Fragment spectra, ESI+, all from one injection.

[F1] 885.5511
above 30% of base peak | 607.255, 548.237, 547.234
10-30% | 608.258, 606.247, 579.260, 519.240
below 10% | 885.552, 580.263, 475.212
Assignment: Likely formula C55H72N4O6 ([M+H]+, ion C55H73N4O6+). Likely class: Tetrapyrroles and derivatives. Confidence 0.89. RT = 411 s.
Chance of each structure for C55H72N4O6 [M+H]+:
- C=CC1=C(C)C2=NC1=CC1=NC(=C(CC)C1=CO)C=c1[nH]c3c(c1C)C(=O)C(C(=O)OC)C=3C1=NC(=C2)C(C)C1CCC(=O)OCC=C(C)CCCC(C)CCCC(C)CCCC(C)C: 0.30
- C=CC1=C(C)C2=NC1=CC1=NC(=CC3=NC4=C(C5=NC(=C2)C(C)C5CCC(=O)OCC=C(C)CCCC(C)CCCC(C)CCCC(C)C)C(O)(C(=O)OC)C(=O)C4=C3C)C(CC)=C1C: 0.07
- C=CC1=C2C=C3N=C(C=c4[nH]c5c(c4C)C(=O)C(C(=O)OC)C=5C4=NC(=CC(=N2)C1=CO)C(C)C4CCC(=O)OCC=C(C)CCCC(C)CCCC(C)CCCC(C)C)C(CC)=C3C: 0.04
- not listed: 0.59
Annotated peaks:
- 519.240 = C32H31N4O3+
- 547.234 = C33H31N4O4+
- 579.260 = C34H35N4O5+
- 606.247 = C35H34N4O6+•
- 607.255 = C35H35N4O6+
- 885.552 = C55H73N4O6+ (precursor)

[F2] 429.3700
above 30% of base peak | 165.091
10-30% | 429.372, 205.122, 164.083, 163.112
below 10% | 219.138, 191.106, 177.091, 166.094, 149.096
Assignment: Likely formula C29H48O2 ([M+H]+, ion C29H49O2+). Confidence 0.74. RT = 427 s.
Chance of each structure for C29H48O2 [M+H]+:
- C=C(C)CCCC(C)CCCC(C)CCCC1(C)CCc2c(C)c(O)c(C)c(C)c2O1: 0.30
- C=C(C)C(CCC(C)CCCC(C)C)CCC1(C)CCc2c(C)c(O)c(C)c(C)c2O1: 0.03
- not listed: 0.67
Annotated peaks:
- 149.096 = C10H13O+
- 163.112 = C11H15O+
- 164.083 = C10H12O2+•
- 165.091 = C10H13O2+
- 177.091 = C11H13O2+
- 191.106 = C12H15O2+
- 205.122 = C13H17O2+
- 429.372 = C29H49O2+ (precursor)

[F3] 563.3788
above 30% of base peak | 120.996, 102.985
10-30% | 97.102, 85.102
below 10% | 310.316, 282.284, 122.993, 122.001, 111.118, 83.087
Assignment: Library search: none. No formula scored well. Fragments with one fitting formula: 97.102 C7H13+, 85.102 C6H13+. RT = 421 s

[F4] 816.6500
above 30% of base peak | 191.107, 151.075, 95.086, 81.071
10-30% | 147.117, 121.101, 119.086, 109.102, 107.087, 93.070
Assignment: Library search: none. No formula scored well. Fragments with one fitting formula: 147.117 C11H15+, 121.101 C9H13+, 119.086 C9H11+, 109.102 C8H13+, 95.086 C7H11+, 93.070 C7H9+, 81.071 C6H9+. RT = 419 s

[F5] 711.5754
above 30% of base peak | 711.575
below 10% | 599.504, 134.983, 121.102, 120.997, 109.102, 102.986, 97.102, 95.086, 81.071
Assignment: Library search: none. No formula scored well. Fragments with one fitting formula: 121.102 C9H13+, 97.102 C7H13+, 95.086 C7H11+. RT = 415 s

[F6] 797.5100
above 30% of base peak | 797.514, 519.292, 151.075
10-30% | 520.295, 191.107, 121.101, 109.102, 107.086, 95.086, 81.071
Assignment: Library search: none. No formula scored well. Fragments with one fitting formula: 121.101 C9H13+, 109.102 C8H13+, 107.086 C8H11+, 95.086 C7H11+, 81.071 C6H9+. RT = 422 s

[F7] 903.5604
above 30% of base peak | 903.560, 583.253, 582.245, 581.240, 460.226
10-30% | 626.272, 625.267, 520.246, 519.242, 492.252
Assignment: Likely formula C55H74N4O7 ([M+H]+, ion C55H75N4O7+). Likely class: Tetrapyrroles and derivatives. A better scan would help confirm this. Confidence 0.84. RT = 426 s.
Chance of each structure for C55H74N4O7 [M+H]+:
- C=Cc1c(C)c2cc3nc(c4c5nc(cc6[nH]c(cc1[nH]2)c(C)c6CC)C(C)=C5C(=O)OC4(O)C(=O)OC)C(CCC(=O)OCC=C(C)CCCC(C)CCCC(C)CCCC(C)C)C3C: 0.15
- C=Cc1c(C)c2cc3nc(c4c5nc(cc6[nH]c(cc1[nH]2)c(C)c6CC)C(C)=C5C1(O)OOC41C(=O)OC)C(CCC(=O)OCC=C(C)CCCC(C)CCCC(C)CCCC(C)C)C3C: 0.03
- not listed: 0.82
Annotated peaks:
- 520.246 = C29H34N3O6+
- 581.240 = C33H33N4O6+
- 625.267 = C35H37N4O7+
- 626.272 = C35H38N4O7+•
- 903.560 = C55H75N4O7+ (precursor)

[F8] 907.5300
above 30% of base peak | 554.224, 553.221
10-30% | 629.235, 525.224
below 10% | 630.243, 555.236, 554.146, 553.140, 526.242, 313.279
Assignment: Ion formula probably C55H72N4NaO6+. Confidence 0.51. RT = 409 s.
Chance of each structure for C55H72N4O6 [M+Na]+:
- Pheophytin-b, C=Cc1c(C)c2cc3nc(c4c5[nH]c(cc6nc(cc1[nH]2)C(C=O)=C6CC)c(C)c5C(=O)C4C(=O)OC)C(CCC(=O)OCC=C(C)CCCC(C)CCCC(C)CCCC(C)C)C3C: 0.13
- not listed: 0.87
Annotated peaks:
- 553.221 = C33H30N4NaO3+
- 555.236 = C33H32N4NaO3+

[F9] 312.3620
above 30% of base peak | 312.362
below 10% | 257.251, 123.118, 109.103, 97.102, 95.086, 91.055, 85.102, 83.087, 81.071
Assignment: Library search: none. No formula scored well. Fragments with one fitting formula: 97.102 C7H13+, 95.086 C7H11+, 85.102 C6H13+. RT = 408 s

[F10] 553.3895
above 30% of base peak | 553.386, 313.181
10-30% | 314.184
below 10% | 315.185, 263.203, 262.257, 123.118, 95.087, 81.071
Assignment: Ion formula probably C30H58NaO5S+. Confidence 0.71. RT = 408 s.
Chance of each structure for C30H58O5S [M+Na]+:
- Didodecyl 3,3'-sulphinylbispropionate, CCCCCCCCCCCCOC(=O)CC[S+]([O-])CCC(=O)OCCCCCCCCCCCC: 0.37
- not listed: 0.63
Annotated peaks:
- 313.181 = C15H30NaO3S+
- 553.386 = C30H58NaO5S+ (precursor)

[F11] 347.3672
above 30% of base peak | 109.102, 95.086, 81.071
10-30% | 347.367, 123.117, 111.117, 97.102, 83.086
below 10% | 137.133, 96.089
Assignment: Ion formula probably C25H47+. Confidence 0.72. RT = 411 s.
Annotated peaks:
- 81.071 = C6H9+
- 83.086 = C6H11+
- 95.086 = C7H11+
- 97.102 = C7H13+
- 109.102 = C8H13+
- 111.117 = C8H15+
- 123.117 = C9H15+
- 137.133 = C10H17+
- 347.367 = C25H47+ (precursor)

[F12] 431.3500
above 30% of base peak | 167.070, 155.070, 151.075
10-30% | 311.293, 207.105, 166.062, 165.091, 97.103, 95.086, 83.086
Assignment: Ion formula probably C28H47O3+. A better scan would help confirm this. Confidence 0.81. RT = 412 s.
Annotated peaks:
- 83.086 = C6H11+
- 95.086 = C7H11+
- 151.075 = C9H11O2+
- 155.070 = C8H11O3+
- 165.091 = C10H13O2+
- 166.062 = C9H10O3+•
- 167.070 = C9H11O3+
- 311.293 = C20H39O2+

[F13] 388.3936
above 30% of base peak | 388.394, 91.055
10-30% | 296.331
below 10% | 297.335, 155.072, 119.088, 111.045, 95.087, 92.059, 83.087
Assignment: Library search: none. Tentative formulas, best first: C27H50N+ 0.76. Assuming C27H50N+: assigned ions: 296.331 C20H42N+, 91.055 C7H7+. RT = 425 s

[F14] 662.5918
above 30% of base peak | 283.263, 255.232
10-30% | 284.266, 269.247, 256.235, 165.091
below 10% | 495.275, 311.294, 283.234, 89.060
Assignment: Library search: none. Tentative formulas, best first: C38H80NO7+ 0.59. Assuming C38H80NO7+: peaks explained: 311.294 C20H39O2+, 283.263 C18H35O2+, 269.247 C17H33O2+, 255.232 C16H31O2+, 165.091 C10H13O2+. RT = 427 s

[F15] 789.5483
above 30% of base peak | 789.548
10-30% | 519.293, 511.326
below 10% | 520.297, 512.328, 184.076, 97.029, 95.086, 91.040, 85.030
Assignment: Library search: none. No formula scored well. Fragments with one fitting formula: 97.029 C5H5O2+, 95.086 C7H11+, 91.040 C3H7O3+. RT = 425 s

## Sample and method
Species: Zea mays
MS platform: Q-Exactive
Sample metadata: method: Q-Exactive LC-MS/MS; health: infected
Data set: 3D-Maize I
